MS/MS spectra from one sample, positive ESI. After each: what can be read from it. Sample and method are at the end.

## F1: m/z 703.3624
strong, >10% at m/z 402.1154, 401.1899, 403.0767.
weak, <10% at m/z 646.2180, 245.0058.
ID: Ion formula probably C35H59O10P2+. The selected precursor is its M+2 isotope peak. It comes off at 512 s.

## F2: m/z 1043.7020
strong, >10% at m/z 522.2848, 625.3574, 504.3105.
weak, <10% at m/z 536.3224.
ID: Ion formula probably C52H105N2O14P2+. This scan alone may not settle the call. Some main peaks are unassigned, so the spectrum may be mixed. It comes off at 466 s.

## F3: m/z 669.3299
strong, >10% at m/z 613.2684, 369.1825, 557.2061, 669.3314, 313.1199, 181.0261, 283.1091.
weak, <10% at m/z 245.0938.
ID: Precursor loses C4H8 to 613.2684. Ranked ion formulas (unconfirmed): C34H55O9P2+ (100% of fragment height). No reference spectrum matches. It comes off at 497 s.

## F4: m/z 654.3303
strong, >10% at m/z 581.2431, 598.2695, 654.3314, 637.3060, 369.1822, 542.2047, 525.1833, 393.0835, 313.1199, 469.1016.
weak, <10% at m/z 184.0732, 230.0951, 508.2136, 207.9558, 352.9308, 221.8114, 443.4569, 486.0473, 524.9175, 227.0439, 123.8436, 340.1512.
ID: Ion formula probably C33H54NO8P2+. This scan alone may not settle the call. It comes off at 472 s.
Fragment ions: 184.0732 C5H15NO4P+ | 207.9558 C4H4NO5P2+ | 313.1199 C15H22O5P+ | 369.1822 C19H30O5P+ | 542.2047 C25H38NO8P2+ | 581.2431 C29H43O8P2+ (C4H11N lost) | 598.2695 C29H46NO8P2+ (C4H8 lost) | 637.3060 C33H51O8P2+ (NH3 lost) | 654.3314 C33H54NO8P2+ (precursor)

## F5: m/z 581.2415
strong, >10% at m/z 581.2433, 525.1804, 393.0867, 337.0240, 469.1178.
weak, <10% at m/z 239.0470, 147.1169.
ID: Precursor loses C4H8 to 525.1804. Small ions: 147.1169 C11H15+. Ranked ion formulas (unconfirmed): C29H43O8P2+ (97% of fragment height). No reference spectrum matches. It comes off at 476 s.

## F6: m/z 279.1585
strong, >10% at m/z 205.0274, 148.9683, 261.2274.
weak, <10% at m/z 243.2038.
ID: Composition C16H23O4+; not identified further. This scan alone may not settle the call. Some main peaks are unassigned, so the spectrum may be mixed. It comes off at 481 s.

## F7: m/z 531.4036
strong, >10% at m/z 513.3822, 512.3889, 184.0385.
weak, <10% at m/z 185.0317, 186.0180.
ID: Ion formula probably C33H55O5+. This scan alone may not settle the call. Some main peaks are unassigned, so the spectrum may be mixed. It comes off at 464 s.

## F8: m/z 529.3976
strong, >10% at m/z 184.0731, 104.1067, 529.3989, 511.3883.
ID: Precursor loses H2O to 511.3883. Ranked ion formulas (unconfirmed): C32H53N2O4+ (85% of fragment height). Top candidate: [M+H]+ of C32H52N2O4. Under C32H53N2O4+: fragments: 511.3883 C32H51N2O3+, 104.1067 C5H14NO+. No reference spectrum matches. It comes off at 472 s.

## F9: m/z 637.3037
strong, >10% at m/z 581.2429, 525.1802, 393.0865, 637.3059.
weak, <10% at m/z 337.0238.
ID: Ion formula probably C33H51O8P2+. Another ion of the same compound would help confirm this. It comes off at 470 s.
Fragment ions: 337.0238 C11H15O8P2+ | 393.0865 C15H23O8P2+ | 525.1802 C25H35O8P2+ | 581.2429 C29H43O8P2+ (C4H8 lost) | 637.3059 C33H51O8P2+ (precursor)

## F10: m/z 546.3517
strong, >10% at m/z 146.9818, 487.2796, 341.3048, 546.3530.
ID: Likely the lipid LPC 18:0 (C26H54NO7P, [M+Na]+). It comes off at 523 s.
Fragment ions: 146.9818 C2H5NaO4P+ | 341.3048 C21H41O3+ | 487.2796 C23H45NaO7P+ (C3H9N lost) | 546.3530 C26H54NNaO7P+ (precursor)

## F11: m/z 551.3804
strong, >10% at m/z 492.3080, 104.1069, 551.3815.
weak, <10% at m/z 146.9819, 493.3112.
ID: Precursor loses C3H9N to 492.3080. Small ions: 104.1069 C5H14NO+. Formula: undetermined. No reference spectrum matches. It comes off at 461 s.

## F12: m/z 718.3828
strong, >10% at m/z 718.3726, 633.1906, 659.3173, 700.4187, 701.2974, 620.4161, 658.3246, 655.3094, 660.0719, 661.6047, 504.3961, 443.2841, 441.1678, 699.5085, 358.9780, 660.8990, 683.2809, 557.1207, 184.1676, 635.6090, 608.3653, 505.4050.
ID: Ion formula probably C35H62NO10P2+. Another ion of the same compound would help confirm this. It comes off at 516 s.

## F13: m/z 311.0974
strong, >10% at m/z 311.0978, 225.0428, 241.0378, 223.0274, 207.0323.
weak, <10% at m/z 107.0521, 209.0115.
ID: Likely siloxane background ion. It comes off at 491 s.

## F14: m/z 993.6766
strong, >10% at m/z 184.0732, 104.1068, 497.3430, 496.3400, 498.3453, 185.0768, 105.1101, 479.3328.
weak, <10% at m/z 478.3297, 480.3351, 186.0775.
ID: Ion formula probably C48H101N2O14P2+. The selected precursor is its M+2 isotope peak. It comes off at 452 s.

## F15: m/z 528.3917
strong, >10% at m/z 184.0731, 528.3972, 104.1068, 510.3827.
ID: Precursor loses H2O to 510.3827. Small ions: 104.1068 C5H14NO+. Formula: undetermined. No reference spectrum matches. It comes off at 464 s.

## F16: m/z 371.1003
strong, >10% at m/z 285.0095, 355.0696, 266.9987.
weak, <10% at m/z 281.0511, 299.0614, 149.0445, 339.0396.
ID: Likely siloxane background ion. This scan alone may not settle the call. It comes off at 479 s.

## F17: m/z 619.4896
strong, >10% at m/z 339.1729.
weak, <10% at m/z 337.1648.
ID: Ion formula probably C36H68NaO6+. This scan alone may not settle the call. It comes off at 527 s.

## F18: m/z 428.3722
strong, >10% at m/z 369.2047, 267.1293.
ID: Ion formula probably C25H50NO4+. Some main peaks are unassigned, so the spectrum may be mixed. It comes off at 525 s.

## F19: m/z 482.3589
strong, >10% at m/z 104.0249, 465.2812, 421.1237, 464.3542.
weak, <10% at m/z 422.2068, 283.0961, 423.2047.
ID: Composition C24H53NO6P+; not identified further. Likely class: Glycerophospholipids. This scan alone may not settle the call. It comes off at 503 s.
Fragment ions: 104.0249 C7H4O+•

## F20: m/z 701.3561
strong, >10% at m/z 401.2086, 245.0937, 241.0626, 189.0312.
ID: Ion formula probably C35H59O10P2+. It comes off at 508 s.
Fragment ions: 189.0312 C7H10O4P+ | 241.0626 C11H14O4P+ | 245.0937 C11H18O4P+ | 401.2086 C20H34O6P+

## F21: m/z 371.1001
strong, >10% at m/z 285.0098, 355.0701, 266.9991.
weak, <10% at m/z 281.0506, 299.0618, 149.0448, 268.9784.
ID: Likely siloxane background ion. This scan alone may not settle the call. It comes off at 524 s.

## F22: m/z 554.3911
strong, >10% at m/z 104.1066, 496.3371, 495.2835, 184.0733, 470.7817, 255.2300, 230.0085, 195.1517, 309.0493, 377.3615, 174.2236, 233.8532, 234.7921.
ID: Ion formula probably C26H57N3O7P+. This scan alone may not settle the call. It comes off at 459 s.

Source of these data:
Organism or sample type: Homo sapiens
Mass spectrometer: LTQ Velos ETD
Material: blood plasma
Clinical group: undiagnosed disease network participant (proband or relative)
Method: LC-MS/MS lipidomics positive mode
Dataset: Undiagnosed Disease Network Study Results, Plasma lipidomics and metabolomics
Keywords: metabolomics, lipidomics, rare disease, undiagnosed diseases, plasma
